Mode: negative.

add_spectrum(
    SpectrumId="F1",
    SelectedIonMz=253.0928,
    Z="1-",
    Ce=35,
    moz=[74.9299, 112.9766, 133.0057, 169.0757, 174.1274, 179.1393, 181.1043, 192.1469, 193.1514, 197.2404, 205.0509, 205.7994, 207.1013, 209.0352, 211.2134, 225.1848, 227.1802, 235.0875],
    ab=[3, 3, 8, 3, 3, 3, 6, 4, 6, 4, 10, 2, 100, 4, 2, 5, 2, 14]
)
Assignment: Tentative composition C9H17O8-. Some main peaks are unassigned, so the spectrum may be mixed. tR 22.8 min.

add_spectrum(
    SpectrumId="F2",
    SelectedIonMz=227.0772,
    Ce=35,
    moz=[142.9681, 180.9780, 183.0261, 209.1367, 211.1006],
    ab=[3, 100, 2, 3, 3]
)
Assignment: Tentative composition C7H15O8-. This ion alone may not settle the call. Some main peaks are unassigned, so the spectrum may be mixed. tR 22.8 min.

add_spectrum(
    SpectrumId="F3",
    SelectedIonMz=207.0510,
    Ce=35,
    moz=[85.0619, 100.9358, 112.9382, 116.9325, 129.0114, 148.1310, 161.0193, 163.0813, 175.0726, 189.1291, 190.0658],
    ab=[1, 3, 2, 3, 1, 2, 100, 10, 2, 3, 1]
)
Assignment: Tentative composition C7H11O7-. This ion alone may not settle the call. Some main peaks are unassigned, so the spectrum may be mixed. The spectrum may be mixed. tR 22.7 min.

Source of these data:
Listed for the study as a whole: Petroselinum crispum, blank sample
Mass spectrometer: LTQ-FT (Thermo Fisher Scientific)
Sample: tissue: shoot; treatment: greenhouse grown; cultivar: Paramount; organism: Petroselinum crispum
Title: LC-MS analysis of parsley
Accession: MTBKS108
